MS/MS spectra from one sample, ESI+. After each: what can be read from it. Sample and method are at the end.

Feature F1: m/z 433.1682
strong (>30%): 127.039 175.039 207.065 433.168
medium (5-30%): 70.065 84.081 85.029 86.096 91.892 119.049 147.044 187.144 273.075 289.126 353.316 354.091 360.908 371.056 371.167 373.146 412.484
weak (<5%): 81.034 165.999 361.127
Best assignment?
By mass alone: 127.039 C6H7O3+, 86.096 C5H12N+, 85.029 C4H5O2+, 84.081 C5H10N+, 70.065 C4H8N+. Commonly read as 86.096 (leucine or isoleucine immonium), 70.065 (proline immonium), though other structures fit. No formula scored well. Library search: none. tR 2.3 min.

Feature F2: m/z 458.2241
strong (>30%): 70.065 [C4H8N+] 229.155 [C11H21N2O3+]
medium (5-30%): 70.029 [C3H4NO+] 86.096 [C5H12N+] 91.890 115.050 [C4H7N2O2+] 157.061 [C6H9N2O3+] 183.150 [C10H19N2O+] 185.056 [C7H9N2O4+] 230.077 [C8H12N3O5+] 230.157
weak (<5%): 70.008 71.069 102.108 103.041 189.161 195.786 208.061 231.098 275.941 338.072 344.914 351.159
Best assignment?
Best ion formula, uncertain: C19H32N5O8+. Confidence 0.51. tR 1.9 min.

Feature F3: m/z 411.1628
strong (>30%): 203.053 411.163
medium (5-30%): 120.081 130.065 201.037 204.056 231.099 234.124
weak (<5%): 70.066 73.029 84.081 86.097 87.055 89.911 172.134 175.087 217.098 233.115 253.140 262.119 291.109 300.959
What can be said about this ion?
Mass differences fit C6H12O6 to 231.099. By mass alone: 130.065 C9H8N+, 120.081 C8H10N+. No formula scored well. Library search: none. tR 2.5 min.

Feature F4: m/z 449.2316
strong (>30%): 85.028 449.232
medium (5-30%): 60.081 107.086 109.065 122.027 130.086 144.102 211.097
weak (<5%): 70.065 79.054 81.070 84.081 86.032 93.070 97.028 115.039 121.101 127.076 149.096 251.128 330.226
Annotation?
Tentative formulas, best first: C20H37N2O7S+ (97% of fragment height). If C20H37N2O7S+: main product ions: 211.097 C11H15O4+, 144.102 C7H14NO2+, 130.086 C6H12NO2+, 127.076 C7H11O2+, 122.027 C3H8NO2S+, 121.101 C9H13+, 109.065 C7H9O+, 107.086 C8H11+, 85.028 C4H5O2+, 84.081 C5H10N+, 81.070 C6H9+, 60.081 C3H10N+. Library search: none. tR 2.2 min.

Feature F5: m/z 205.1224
strong (>30%): 93.070 [C7H9+] 121.065 [C8H9O+ (loss of C5H8O)] 146.060 188.071
medium (5-30%): 90.977 91.054 [C7H7+] 94.073 116.053 118.065 122.068 128.951 135.946 163.940 189.075 205.123 [precursor]
weak (<5%): 55.935 78.991 79.060 93.048 105.935 127.924 144.129 147.063 159.117 [C12H15+ (loss of CH2O2)]
Which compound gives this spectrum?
Ion formula C13H17O2+; adduct and structure open. This scan alone may not settle the call. Confidence 0.98. tR 1.7 min.

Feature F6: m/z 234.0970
strong (>30%): 70.029 [C3H4NO+] 72.081 [C4H10N+] 152.071 [C8H10NO2+ (loss of CH6O4)] 170.081 [C8H12NO3+ (loss of CH2O2 + H2O)] 188.092 [C8H14NO4+ (loss of CH2O2)]
medium (5-30%): 84.960 98.024 [C4H4NO2+] 120.081 [C8H10N+] 130.066 142.086 [C7H12NO2+ (loss of C2H4O4)] 153.074 171.085 189.095 193.930 210.951 216.087 [C9H14NO5+ (loss of H2O)] 216.951 234.098 [precursor]
weak (<5%): 66.948 68.945 74.060 [C3H8NO+] 90.977
Annotation?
[M+H]+ of C9H15NO6; best candidate, uncertain: CC(C)C(NC(=O)C(O)CC(=O)O)C(=O)O. Class: Carboxylic acids and derivatives. Confidence 0.53. tR 1.3 min.
Chance of each structure for C9H15NO6 [M+H]+: CC(C)C(NC(=O)C(O)CC(=O)O)C(=O)O: 53%; CC(C)C(NC(=O)CC(O)C(=O)O)C(=O)O: 15%; not listed: 32%

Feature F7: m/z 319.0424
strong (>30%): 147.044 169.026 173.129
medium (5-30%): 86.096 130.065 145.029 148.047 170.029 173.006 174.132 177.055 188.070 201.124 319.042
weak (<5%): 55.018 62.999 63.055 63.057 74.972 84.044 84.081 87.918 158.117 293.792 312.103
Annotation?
By mass alone: 86.096 C5H12N+. Commonly read as 86.096 (leucine or isoleucine immonium), though other structures fit. No formula scored well. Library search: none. tR 2.0 min.

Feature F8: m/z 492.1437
strong (>30%): 182.064 [C9H12NOS+] 316.111 [C16H18N3O2S+]
medium (5-30%): 120.081 [C8H10N+] 135.055 [C7H7N2O+] 150.091 [C9H12NO+] 151.099 168.102 [C9H14NO2+] 183.067 283.131 [C16H17N3O2+•] 317.115 492.143 [precursor]
weak (<5%): 136.076 318.105
Which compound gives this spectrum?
Best ion formula, uncertain: C22H26N3O8S+. Confidence 0.70. tR 2.3 min.
Chance of each structure for C22H25N3O8S [M+H]+: COc1c(C)cnc(CSc2nc3ccc(OC4OC(C(=O)O)C(O)C(O)C4O)cc3[nH]2)c1C (in silico): 17%; not listed: 83%

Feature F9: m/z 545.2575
strong (>30%): 70.065 [C4H8N+] 229.155 [C11H21N2O3+]
medium (5-30%): 127.087 [C6H11N2O+] 155.081 [C7H11N2O2+] 183.150 [C10H19N2O+] 230.158 242.077 [C9H12N3O5+] 286.176 [C13H24N3O4+] 317.109 [C11H17N4O7+]
weak (<5%): 71.069 84.081 87.055 88.039 91.892 99.056 116.071 129.102 157.061 185.056 203.067 212.103 230.128 343.198
What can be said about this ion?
Best ion formula, uncertain: C22H37N6O10+. Confidence 0.66. tR 2.1 min.

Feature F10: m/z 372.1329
strong (>30%): 139.039 [C7H7O3+]
medium (5-30%): 86.097 [C5H12N+] 123.044 [C7H7O2+] 124.048 131.118 [C6H15N2O+] 140.043 147.044 [C9H7O2+] 148.048 222.112 [C12H16NO3+] 291.087 332.141 [C17H19FN3O3+ (loss of HNaO)] 372.133 [precursor]
weak (<5%): 84.081 89.060 90.977 114.091 133.086 150.091 [C9H12NO+] 151.039 161.060 163.039 [C9H7O3+] 165.055 [C9H9O3+] 169.050 175.076 177.055 [C10H9O3+] 203.001 204.102 207.065 245.108 288.151 [C16H19FN3O+ (loss of CHNaO3)] 292.089
What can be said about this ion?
Best ion formula, uncertain: C17H20FN3NaO4+. Another ion of the same compound would help confirm this. Confidence 0.73. tR 2.4 min.

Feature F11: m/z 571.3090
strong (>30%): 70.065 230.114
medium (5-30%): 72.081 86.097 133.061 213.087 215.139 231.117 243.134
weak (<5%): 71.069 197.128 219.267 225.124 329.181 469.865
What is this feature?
By mass alone: 86.097 C5H12N+, 72.081 C4H10N+, 70.065 C4H8N+. Commonly read as 70.065 (proline immonium), though other structures fit. No formula scored well. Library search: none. tR 2.2 min.

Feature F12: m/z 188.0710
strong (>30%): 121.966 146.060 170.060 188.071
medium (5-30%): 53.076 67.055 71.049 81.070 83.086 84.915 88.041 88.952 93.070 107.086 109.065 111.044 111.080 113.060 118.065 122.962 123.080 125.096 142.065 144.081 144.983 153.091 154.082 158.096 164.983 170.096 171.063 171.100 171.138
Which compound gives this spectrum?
Ion formula C11H10NO2+; adduct and structure open. Possibly formed in the source. tR 2.2 min.

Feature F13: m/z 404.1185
strong (>30%): 177.055 [C10H9O3+ feruloyl acylium]
medium (5-30%): 145.029 [C9H5O2+] 178.058
weak (<5%): 69.920 70.065 91.891 94.889 146.032 243.183
Which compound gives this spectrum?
[M+NH4]+ of C16H18O11, probably O-Feruloylgalactaric acid, COc1cc(C=CC(=O)OC(C(=O)O)C(O)C(O)C(O)C(=O)O)ccc1O. Class: Organooxygen compounds. Confidence 0.81. tR 1.8 min.
Chance of each structure for C16H18O11 [M+NH4]+: O-Feruloylgalactaric acid, COc1cc(C=CC(=O)OC(C(=O)O)C(O)C(O)C(O)C(=O)O)ccc1O: 81%; not listed: 19%

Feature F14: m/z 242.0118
strong (>30%): 151.039 [C8H7O3+ (loss of CHNO2S)] 162.055 [C9H8NO2+ (loss of SO3)]
medium (5-30%): 72.081 84.044 86.097 88.039 105.070 159.970 [C4H2NO4S+ (loss of C5H6O)] 161.047 163.058 197.129 215.082 218.985 220.197 242.011 [precursor]
weak (<5%): 62.963 85.029 [C4H5O2+] 87.026 107.086 129.066 131.974 [C3H2NO3S+] 150.079
Annotation?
Best ion formula, uncertain: C9H8NO5S+. Confidence 0.57. tR 2.2 min.

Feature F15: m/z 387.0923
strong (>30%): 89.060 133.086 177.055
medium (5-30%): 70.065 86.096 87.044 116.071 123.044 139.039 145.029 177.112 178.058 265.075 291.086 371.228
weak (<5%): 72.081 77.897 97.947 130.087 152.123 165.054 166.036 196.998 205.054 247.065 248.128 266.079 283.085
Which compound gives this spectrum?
By mass alone: 139.039 C7H7O3+, 133.086 C6H13O3+, 123.044 C7H7O2+, 116.071 C5H10NO2+, 89.060 C4H9O2+, 87.044 C4H7O2+, 86.096 C5H12N+, 70.065 C4H8N+. Commonly read as 133.086 (polyethylene glycol unit), 89.060 (polyethylene glycol unit), though other structures fit. No formula scored well. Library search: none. tR 2.3 min.

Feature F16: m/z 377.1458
strong (>30%): 85.040 [C3H5N2O+] 86.096 [C5H12N+] 132.081 [C9H10N+] 187.087 [C11H11N2O+] 216.113 [C12H14N3O+] 244.108 [C13H14N3O2+]
medium (5-30%): 91.891 118.065 [C8H8N+] 130.065 [C9H8N+] 132.102 [C6H14NO2+] 133.084 159.092 [C10H11N2+] 169.076 [C11H9N2+] 170.060 [C11H8NO+] 171.091 [C11H11N2+] 181.061 [C8H9N2O3+] 198.103 [C12H12N3+] 199.072 [C8H11N2O4+] 199.087 [C12H11N2O+] 217.116 227.082 [C13H11N2O2+] 303.097 [C15H15N2O5+ (loss of C2H6N2O)] 361.664
weak (<5%): 71.047 350.853
Which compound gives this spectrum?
[M+H]+ of C17H20N4O6; a weak lead is NCC(=O)NC(Cc1c[nH]c2ccccc12)C(=O)NC(CC(=O)O)C(=O)O or something close to it. Class: Carboxylic acids and derivatives. Confidence 0.66. tR 1.6 min.
Chance of each structure for C17H20N4O6 [M+H]+: NCC(=O)NC(Cc1c[nH]c2ccccc12)C(=O)NC(CC(=O)O)C(=O)O: 66%; not listed: 34%

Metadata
Sample origin: Homo sapiens
MS platform: Q Exactive
Preparation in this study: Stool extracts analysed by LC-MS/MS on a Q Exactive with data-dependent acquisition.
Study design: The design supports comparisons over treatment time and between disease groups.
Run details: material: feces; clinical group: Crohn's disease; time: week 2
Dataset: Untargeted Metabolomics Samples UCSD
Tags: untargeted metabolomics, LCMS
